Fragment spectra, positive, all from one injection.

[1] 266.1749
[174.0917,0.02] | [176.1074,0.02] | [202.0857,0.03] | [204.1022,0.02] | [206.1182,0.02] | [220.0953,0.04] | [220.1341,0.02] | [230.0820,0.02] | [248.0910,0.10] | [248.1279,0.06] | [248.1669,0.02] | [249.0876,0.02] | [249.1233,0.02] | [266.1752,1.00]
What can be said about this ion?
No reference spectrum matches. No formula scored well. Retention time: 2.4 min.

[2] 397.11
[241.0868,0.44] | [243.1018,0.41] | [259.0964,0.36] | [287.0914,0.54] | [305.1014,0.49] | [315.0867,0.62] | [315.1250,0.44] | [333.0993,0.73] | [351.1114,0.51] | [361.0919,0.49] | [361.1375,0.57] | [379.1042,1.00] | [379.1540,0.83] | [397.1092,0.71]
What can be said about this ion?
Probably not a sample metabolite as such: calcium adduct ion, CaC16H25N2O5S+. (p = 0.73). Retention time: 2.6 min.

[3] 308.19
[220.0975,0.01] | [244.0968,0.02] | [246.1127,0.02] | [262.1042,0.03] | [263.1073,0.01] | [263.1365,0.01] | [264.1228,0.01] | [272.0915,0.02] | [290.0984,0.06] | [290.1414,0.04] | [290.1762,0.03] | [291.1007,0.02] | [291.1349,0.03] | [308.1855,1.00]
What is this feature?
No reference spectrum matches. No formula scored well. Retention time: 2.5 min.

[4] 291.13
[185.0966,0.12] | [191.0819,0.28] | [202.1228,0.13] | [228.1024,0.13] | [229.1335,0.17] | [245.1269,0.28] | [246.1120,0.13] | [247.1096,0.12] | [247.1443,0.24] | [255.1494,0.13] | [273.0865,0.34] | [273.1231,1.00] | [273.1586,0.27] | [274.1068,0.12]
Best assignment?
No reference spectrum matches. No formula scored well. Retention time: 2.5 min.

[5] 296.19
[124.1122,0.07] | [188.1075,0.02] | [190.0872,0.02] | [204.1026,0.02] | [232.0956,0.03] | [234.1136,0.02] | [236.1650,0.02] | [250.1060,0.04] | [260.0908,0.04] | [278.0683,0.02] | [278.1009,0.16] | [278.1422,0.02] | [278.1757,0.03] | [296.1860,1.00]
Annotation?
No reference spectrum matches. No formula scored well. By mass alone: 124.1122 C8H14N+. Retention time: 2.5 min.

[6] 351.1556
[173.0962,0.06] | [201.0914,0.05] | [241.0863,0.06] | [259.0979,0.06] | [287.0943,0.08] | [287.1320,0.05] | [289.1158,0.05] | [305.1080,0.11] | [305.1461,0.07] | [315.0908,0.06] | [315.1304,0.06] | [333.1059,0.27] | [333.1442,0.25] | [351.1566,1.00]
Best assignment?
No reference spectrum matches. No formula scored well. Retention time: 2.6 min.

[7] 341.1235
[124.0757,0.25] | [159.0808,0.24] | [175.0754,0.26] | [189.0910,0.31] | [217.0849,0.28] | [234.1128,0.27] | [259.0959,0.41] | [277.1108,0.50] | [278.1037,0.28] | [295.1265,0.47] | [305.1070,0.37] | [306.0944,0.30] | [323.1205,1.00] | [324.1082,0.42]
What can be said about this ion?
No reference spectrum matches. No formula scored well. Retention time: 2.7 min.

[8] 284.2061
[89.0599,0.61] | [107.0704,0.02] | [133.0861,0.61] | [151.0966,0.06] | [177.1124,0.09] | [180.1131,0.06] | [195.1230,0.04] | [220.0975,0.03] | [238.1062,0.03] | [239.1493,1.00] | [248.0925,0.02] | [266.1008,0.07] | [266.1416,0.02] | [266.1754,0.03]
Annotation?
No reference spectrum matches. No formula scored well. Retention time: 2.4 min.

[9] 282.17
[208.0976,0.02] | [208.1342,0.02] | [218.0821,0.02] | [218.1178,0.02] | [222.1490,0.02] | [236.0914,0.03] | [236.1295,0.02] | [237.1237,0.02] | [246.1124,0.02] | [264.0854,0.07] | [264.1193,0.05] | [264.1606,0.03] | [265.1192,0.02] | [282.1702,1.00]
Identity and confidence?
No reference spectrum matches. No formula scored well. Retention time: 2.5 min.

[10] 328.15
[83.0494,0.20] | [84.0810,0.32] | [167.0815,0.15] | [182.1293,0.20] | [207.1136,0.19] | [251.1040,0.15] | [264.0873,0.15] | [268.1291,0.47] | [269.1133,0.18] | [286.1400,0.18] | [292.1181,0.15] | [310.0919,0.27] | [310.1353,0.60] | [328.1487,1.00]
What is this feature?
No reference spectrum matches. No formula scored well. By mass alone: 84.0810 C5H10N+, 83.0494 C5H7O+. Often a marker: 84.0810 (lysine or pipecolate immonium); isomers are possible. Retention time: 2.5 min.

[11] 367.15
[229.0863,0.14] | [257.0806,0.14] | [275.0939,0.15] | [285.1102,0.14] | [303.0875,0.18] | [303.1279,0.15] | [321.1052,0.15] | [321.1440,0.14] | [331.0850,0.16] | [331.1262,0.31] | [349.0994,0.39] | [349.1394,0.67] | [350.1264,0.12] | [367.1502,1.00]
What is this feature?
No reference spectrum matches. No formula scored well. Retention time: 2.5 min.

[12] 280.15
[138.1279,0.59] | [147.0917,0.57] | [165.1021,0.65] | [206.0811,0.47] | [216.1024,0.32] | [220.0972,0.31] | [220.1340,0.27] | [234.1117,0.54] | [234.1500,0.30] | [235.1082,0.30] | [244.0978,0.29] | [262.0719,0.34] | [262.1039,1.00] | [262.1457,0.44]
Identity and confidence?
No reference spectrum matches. No formula scored well. Retention time: 2.3 min.

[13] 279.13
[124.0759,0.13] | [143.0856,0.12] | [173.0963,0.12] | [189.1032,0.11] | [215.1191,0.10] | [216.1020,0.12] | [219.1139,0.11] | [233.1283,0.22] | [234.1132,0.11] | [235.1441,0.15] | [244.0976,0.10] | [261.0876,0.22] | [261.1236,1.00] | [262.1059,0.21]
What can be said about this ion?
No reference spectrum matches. No formula scored well. By mass alone: 124.0759 C7H10NO+. Retention time: 2.3 min.

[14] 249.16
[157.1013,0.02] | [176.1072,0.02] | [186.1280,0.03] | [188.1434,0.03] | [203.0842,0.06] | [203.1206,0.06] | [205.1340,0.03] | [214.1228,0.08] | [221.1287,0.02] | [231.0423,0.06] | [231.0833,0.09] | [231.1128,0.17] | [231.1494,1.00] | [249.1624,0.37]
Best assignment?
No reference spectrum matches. No formula scored well. Retention time: 2.5 min.

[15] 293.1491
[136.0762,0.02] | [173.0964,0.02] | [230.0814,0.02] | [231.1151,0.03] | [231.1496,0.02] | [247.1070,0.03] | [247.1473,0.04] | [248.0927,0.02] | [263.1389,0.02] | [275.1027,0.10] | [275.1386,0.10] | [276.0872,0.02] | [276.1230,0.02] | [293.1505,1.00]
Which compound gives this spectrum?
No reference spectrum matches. No formula scored well. By mass alone: 136.0762 C8H10NO+. Often a marker: 136.0762 (tyrosine immonium); isomers are possible. Retention time: 2.4 min.

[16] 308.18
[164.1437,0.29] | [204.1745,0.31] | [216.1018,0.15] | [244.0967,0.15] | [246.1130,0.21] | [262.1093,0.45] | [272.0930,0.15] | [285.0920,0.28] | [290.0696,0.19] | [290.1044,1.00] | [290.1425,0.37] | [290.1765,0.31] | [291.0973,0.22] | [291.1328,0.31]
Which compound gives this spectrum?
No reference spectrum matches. No formula scored well. By mass alone: 164.1437 C11H18N+. Retention time: 2.4 min.

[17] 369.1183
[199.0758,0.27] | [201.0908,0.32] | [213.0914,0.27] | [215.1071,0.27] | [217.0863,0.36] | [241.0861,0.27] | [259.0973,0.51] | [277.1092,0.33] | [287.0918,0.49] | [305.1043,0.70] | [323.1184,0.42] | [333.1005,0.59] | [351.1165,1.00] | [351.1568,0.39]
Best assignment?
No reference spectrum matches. No formula scored well. Retention time: 2.6 min.

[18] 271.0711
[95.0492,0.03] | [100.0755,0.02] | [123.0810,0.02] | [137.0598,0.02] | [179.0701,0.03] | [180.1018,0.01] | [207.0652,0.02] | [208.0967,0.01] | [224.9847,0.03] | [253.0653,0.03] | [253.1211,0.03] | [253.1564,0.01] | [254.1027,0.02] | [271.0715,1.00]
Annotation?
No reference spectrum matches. No formula scored well. By mass alone: 123.0810 C8H11O+. Retention time: 2.6 min.

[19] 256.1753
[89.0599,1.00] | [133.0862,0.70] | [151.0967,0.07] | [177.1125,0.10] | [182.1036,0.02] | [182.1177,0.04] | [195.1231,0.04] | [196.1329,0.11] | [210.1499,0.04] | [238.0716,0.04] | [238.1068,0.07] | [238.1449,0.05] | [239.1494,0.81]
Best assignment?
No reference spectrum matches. No formula scored well. Retention time: 2.4 min.

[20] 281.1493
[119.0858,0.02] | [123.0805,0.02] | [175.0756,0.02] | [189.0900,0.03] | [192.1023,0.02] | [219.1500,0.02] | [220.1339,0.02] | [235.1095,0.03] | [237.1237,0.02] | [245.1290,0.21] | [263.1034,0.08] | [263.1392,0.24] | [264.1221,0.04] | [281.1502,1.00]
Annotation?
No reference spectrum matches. No formula scored well. By mass alone: 119.0858 C9H11+. Retention time: 2.5 min.

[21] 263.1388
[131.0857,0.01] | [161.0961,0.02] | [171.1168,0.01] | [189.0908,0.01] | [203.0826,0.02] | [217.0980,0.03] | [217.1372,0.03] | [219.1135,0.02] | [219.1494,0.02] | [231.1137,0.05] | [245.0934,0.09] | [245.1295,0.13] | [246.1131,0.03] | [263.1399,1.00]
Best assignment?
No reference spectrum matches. No formula scored well. By mass alone: 171.1168 C13H15+, 131.0857 C10H11+. Retention time: 2.5 min.

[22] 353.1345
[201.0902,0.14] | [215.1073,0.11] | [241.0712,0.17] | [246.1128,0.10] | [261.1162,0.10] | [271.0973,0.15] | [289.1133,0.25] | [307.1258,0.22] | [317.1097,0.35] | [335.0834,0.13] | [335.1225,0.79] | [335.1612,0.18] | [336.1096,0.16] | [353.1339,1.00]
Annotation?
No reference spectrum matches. No formula scored well. Retention time: 2.4 min.

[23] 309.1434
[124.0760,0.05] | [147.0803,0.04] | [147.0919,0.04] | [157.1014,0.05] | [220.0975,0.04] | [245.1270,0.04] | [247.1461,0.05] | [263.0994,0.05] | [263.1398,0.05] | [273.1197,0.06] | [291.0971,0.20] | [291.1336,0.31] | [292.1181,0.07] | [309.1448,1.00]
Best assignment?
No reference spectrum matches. No formula scored well. By mass alone: 147.0919 C9H11N2+, 124.0760 C7H10NO+. Retention time: 2.4 min.

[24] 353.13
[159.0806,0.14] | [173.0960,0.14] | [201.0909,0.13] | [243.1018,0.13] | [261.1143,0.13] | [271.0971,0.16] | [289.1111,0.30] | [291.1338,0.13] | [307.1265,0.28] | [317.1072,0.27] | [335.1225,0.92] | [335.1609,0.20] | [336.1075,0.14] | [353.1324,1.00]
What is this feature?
Probably not a sample metabolite as such: calcium adduct ion, CaC16H26N2O2Cl+. (p = 0.71). Retention time: 2.7 min.

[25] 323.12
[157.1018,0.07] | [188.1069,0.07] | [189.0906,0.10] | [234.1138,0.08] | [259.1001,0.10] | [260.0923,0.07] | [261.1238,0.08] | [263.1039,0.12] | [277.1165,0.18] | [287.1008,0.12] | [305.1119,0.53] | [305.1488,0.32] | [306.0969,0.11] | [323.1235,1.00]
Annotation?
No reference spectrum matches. No formula scored well. Retention time: 2.6 min.

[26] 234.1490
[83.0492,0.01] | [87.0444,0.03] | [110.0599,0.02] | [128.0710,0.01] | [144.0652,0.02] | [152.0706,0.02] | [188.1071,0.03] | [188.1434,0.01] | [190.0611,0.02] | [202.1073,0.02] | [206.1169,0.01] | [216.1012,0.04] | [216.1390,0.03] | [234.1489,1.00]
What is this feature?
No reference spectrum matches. No formula scored well. By mass alone: 128.0710 C6H10NO2+, 87.0444 C4H7O2+. Retention time: 2.3 min.

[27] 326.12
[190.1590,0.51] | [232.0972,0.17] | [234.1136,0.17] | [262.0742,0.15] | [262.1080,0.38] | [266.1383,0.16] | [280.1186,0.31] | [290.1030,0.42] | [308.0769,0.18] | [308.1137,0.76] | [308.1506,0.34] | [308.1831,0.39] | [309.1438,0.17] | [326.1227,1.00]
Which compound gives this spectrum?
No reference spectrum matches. No formula scored well. Retention time: 2.5 min.

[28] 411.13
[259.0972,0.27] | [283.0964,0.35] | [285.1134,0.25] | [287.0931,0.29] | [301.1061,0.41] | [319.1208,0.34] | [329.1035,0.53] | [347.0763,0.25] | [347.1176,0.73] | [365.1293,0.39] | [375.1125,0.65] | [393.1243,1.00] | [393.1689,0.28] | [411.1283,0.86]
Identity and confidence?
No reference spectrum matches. No formula scored well. Retention time: 2.6 min.

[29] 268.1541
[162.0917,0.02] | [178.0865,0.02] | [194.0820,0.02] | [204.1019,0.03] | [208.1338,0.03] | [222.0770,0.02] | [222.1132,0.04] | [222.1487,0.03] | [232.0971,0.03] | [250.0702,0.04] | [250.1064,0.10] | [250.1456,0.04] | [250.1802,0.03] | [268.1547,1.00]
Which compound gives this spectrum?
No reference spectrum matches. No formula scored well. Retention time: 2.5 min.

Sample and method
Source given for the study: environmental samples
Instrument: Q Exactive
Material: seawater dissolved organic matter
Method: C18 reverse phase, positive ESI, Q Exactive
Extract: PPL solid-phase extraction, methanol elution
Latitude and longitude as deposited: 34.85 N, 121.47 W
Study: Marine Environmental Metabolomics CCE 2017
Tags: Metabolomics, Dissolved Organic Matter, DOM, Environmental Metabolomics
